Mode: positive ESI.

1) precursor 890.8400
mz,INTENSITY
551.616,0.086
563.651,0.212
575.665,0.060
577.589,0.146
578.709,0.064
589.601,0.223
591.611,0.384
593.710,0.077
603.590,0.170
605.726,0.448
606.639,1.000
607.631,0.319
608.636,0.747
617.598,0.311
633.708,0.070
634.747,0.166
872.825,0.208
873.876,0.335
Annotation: Tentative composition C57H110NO5+. The selected precursor is its M+2 isotope peak. Retention 72.2 min.

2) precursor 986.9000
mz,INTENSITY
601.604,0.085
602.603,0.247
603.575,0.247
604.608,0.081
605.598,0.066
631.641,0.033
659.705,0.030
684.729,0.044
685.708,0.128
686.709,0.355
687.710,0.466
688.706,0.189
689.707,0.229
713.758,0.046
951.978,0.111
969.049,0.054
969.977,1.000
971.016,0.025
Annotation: Tentative composition C63H118NO6+. The selected precursor is its M+2 isotope peak. Retention 72.2 min.

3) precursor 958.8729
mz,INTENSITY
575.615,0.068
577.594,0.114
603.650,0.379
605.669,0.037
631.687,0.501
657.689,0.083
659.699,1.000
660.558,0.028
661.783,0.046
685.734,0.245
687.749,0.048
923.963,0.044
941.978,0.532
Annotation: Tentative composition C61H116NO6+. Retention 72.1 min.

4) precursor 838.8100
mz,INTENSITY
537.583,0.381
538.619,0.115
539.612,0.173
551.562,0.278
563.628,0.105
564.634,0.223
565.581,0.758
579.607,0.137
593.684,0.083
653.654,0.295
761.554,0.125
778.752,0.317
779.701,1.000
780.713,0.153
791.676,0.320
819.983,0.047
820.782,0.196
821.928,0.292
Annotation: Tentative composition C53H106NO5+. The selected precursor is its M+2 isotope peak. Retention 72.0 min.

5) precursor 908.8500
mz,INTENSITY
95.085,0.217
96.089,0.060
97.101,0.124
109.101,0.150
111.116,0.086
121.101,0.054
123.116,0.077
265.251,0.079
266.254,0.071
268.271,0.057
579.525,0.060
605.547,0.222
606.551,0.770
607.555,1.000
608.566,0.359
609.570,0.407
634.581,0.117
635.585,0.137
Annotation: Composition C57H112NO6+; not identified further. The selected precursor is its M+2 isotope peak. Retention 72.0 min.

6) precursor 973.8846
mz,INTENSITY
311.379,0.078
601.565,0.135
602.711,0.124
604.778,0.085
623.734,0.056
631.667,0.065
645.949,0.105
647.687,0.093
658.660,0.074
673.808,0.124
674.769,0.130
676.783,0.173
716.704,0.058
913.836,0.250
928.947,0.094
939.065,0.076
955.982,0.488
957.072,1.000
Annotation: Tentative composition C61H117N2O6+. Another ion of the same compound would help confirm this. Retention 72.2 min.

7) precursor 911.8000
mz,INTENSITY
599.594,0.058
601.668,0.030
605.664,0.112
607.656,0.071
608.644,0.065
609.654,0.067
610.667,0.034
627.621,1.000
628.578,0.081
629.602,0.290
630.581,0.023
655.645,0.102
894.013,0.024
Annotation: Tentative composition C57H108NaO6+. This scan alone may not settle the call. Retention 72.2 min.

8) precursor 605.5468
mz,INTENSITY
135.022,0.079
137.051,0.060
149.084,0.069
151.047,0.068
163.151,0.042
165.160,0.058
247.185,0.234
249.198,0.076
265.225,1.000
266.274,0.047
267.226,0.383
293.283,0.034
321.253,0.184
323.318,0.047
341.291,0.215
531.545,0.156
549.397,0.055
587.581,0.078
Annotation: Composition C39H73O4+; not identified further. This scan alone may not settle the call. Much of the strong signal is not assigned to this ion. Retention 72.2 min.

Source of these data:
Organism: Mus musculus
Acquired on: LTQ Orbitrap Velos
Method: lipidomics LC-MS/MS positive mode, LTQ Orbitrap Velos
Material: lung
Time: 1 days
Dataset: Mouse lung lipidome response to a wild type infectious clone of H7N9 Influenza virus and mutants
